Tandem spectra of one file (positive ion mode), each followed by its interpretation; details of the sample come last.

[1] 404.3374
{"peak_list": [[372.2924, 13], [368.2979, 8], [281.2481, 7], [179.0919, 61, "C7H15O5+"], [147.1165, 7, "C11H15+"], [135.1171, 9, "C10H15+"], [133.1015, 9], [121.1015, 7, "C9H13+"], [117.0548, 100, "C5H9O3+"], [111.1167, 7, "C8H15+"], [109.1009, 11, "C8H13+"], [107.0857, 12, "C8H11+"], [107.0708, 6, "C4H11O3+"], [97.1010, 6, "C7H13+"], [95.0857, 14, "C7H11+"], [87.0442, 17, "C4H7O2+"], [83.0858, 14, "C6H11+"], [81.0702, 12, "C6H9+"]]}
Assignment: Best ion formula, uncertain: C22H46NO5+. Another ion of the same compound would help confirm this. It comes off at 676 s.

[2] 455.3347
{"peak_list": [[455.3350, 100, "C24H48NaO6+ precursor"], [315.1581, 2], [159.1175, 3, "C12H15+"], [147.1168, 3, "C11H15+"], [137.1328, 4, "C10H17+"], [135.1169, 4, "C10H15+"], [133.1012, 3], [125.0964, 3, "C8H13O+"], [123.1170, 5, "C9H15+"], [121.1013, 7, "C9H13+"], [119.0855, 3, "C9H11+"], [109.1014, 10, "C8H13+"], [107.0857, 5, "C8H11+"], [97.1013, 4, "C7H13+"], [95.0857, 8, "C7H11+"], [93.0701, 4, "C7H9+"], [83.0858, 5, "C6H11+"], [81.0701, 9, "C6H9+"]]}
Assignment: Best ion formula, uncertain: C24H48NaO6+. The call may need more than this one scan. It comes off at 690 s.

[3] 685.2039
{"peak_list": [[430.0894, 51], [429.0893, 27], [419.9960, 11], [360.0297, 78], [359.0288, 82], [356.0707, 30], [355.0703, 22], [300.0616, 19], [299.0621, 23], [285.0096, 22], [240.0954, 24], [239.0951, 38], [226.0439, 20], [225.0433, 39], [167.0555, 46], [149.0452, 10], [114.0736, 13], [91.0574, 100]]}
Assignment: No confident match or formula. It comes off at 708 s.

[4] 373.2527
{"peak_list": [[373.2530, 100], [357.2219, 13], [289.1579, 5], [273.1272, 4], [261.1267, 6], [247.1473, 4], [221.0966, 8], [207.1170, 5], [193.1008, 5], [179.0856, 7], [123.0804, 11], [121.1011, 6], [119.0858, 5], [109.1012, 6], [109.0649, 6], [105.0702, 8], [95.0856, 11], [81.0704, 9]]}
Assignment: Ranked ion formulas (unconfirmed): C27H33O+ 0.85. Under C27H33O+: assigned ions: 357.2219 C26H29O+, 273.1272 C20H17O+, 261.1267 C19H17O+, 247.1473 C19H19+, 221.0966 C16H13O+, 207.1170 C16H15+, 193.1008 C15H13+, 179.0856 C14H11+, 123.0804 C8H11O+, 121.1011 C9H13+, 119.0858 C9H11+, 109.1012 C8H13+, 109.0649 C7H9O+, 105.0702 C8H9+, 95.0856 C7H11+, 81.0704 C6H9+. It comes off at 709 s.

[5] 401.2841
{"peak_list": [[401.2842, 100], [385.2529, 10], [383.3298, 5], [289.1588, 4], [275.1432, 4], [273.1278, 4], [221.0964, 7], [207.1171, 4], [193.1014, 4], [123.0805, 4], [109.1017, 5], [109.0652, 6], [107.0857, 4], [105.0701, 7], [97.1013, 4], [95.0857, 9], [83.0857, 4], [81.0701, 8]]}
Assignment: Ranked ion formulas (unconfirmed): C29H37O+ 0.87. Under C29H37O+: main product ions: 385.2529 C28H33O+, 289.1588 C21H21O+, 275.1432 C20H19O+, 273.1278 C20H17O+, 221.0964 C16H13O+, 207.1171 C16H15+, 193.1014 C15H13+, 123.0805 C8H11O+, 109.1017 C8H13+, 109.0652 C7H9O+, 107.0857 C8H11+, 105.0701 C8H9+, 97.1013 C7H13+, 95.0857 C7H11+, 83.0857 C6H11+, 81.0701 C6H9+. It comes off at 736 s.

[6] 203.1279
{"peak_list": [[203.1280, 30, "C10H19O4+ precursor"], [189.1120, 10, "C9H17O4+ (loss of CH2)"], [175.1118, 6], [162.0074, 9], [161.0964, 26], [157.1225, 6, "C9H17O2+ (loss of CH2O2)"], [157.1017, 8], [153.0911, 17, "C9H13O2+ (loss of CH6O2)"], [135.0806, 24, "C9H11O+ (loss of CH8O3)"], [125.0963, 100, "C8H13O+ (loss of C2H6O3)"], [111.0807, 10, "C7H11O+ (loss of C3H8O3)"], [107.0858, 29, "C8H11+ (loss of C2H8O4)"], [97.1014, 74, "C7H13+"], [93.0701, 8, "C7H9+"], [84.9600, 7], [83.0858, 27, "C6H11+"], [81.0701, 8, "C6H9+"], [79.0545, 8, "C6H7+"]]}
Assignment: [M+H]+ of C10H18O4; a weak lead is COC(=O)CCCCCCCC(=O)O or something close to it. It comes off at 841 s.
Possible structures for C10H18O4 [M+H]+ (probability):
  COC(=O)CCCCCCCC(=O)O 0.37
  Sebacic acid, O=C(O)CCCCCCCCC(=O)O 0.09
  other 0.54

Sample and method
Source given for the study: environmental samples
Acquired on: Q Exactive
Material: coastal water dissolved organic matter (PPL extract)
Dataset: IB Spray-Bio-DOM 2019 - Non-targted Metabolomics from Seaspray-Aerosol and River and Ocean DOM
